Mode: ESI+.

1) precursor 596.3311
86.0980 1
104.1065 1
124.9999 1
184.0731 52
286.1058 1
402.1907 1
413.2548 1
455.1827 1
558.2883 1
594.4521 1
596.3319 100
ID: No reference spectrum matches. Formula candidates: C29H52NNaO8P+ (82% of fragment height); C31H51NO8P+ (82% of fragment height). It comes off at 1.3 min.

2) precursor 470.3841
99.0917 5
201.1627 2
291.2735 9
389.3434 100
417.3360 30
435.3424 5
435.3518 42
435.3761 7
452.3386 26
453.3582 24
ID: Ion formula probably C27H52NO5+. This scan alone may not settle the call. (p = 0.88). It comes off at 1.2 min.
Peak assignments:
  389.3434 = C26H45O2+ (loss of CH7NO3)
  417.3360 = C27H45O3+ (loss of 2 H2O + NH3)
  453.3582 = C27H49O5+ (loss of NH3)

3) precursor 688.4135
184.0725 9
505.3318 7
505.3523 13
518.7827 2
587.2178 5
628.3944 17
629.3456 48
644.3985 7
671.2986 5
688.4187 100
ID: Probably PC 25:1;O2, C33H64NO10P, as [M+Na]+. (p = 0.75). It comes off at 1.4 min.
Peak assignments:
  184.0725 = C9H12O4+•
  628.3944 = C31H60NNaO8P+ (loss of C2H4O2)
  629.3456 = C30H55NaO10P+ (loss of C3H9N)
  688.4187 = C33H64NNaO10P+ (precursor)

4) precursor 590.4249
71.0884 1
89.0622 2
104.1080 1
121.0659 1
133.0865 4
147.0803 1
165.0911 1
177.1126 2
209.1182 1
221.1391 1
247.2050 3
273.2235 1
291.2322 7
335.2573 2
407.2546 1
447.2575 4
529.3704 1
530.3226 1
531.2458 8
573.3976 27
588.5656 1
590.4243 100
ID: Ion formula probably C31H60NO9+. This scan alone may not settle the call. It comes off at 1.4 min.

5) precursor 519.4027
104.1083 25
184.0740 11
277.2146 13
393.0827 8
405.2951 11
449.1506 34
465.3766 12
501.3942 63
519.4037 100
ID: Ion formula probably C32H55O5+. This ion alone may not settle the call. It comes off at 1.2 min.

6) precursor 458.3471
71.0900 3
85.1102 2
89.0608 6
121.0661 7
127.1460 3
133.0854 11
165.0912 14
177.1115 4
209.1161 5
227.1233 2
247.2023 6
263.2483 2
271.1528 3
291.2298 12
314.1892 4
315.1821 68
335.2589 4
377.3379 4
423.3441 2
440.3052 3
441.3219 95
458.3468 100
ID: [M+NH4]+ of C25H44O6; a weak lead is CCCCCCC(C)(C)c1ccc(OCCOCCOCCOCCOCCO)cc1 or something close to it. This scan alone may not settle the call. (p = 0.51). It comes off at 1.5 min.
Peak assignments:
  165.0912 = C10H13O2+
  315.1821 = C16H27O6+
  441.3219 = C25H45O6+ (loss of NH3)
  458.3468 = C25H48NO6+ (precursor)
Ranked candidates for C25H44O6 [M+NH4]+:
  0.32 CCCCCCC(C)(C)c1ccc(OCCOCCOCCOCCOCCO)cc1
  0.09 CCCCCCCCCc1ccc(OCCOCCOCCOCCOCCO)cc1
  0.03 CCC(C)CCC(CC)c1ccc(OCCOCCOCCOCCOCCO)cc1
  0.56 none of these

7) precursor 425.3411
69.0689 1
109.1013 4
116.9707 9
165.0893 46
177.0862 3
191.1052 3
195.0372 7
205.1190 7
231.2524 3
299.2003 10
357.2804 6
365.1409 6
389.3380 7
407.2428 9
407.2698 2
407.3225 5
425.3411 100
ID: Ion formula probably C29H45O2+. It comes off at 1.1 min.

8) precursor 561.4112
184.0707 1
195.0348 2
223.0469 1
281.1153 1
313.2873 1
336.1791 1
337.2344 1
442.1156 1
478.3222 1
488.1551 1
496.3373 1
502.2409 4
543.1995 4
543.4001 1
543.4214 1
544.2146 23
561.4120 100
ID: Ion formula probably C32H58NaO6+. This ion alone may not settle the call. It comes off at 1.6 min.

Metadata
Source: Homo sapiens
Method: QTOF positive mode
Material: plasma
Data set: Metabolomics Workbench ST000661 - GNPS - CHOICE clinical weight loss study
Tags: Metabolomics Workbench, ST000661, MS analysis
MassIVE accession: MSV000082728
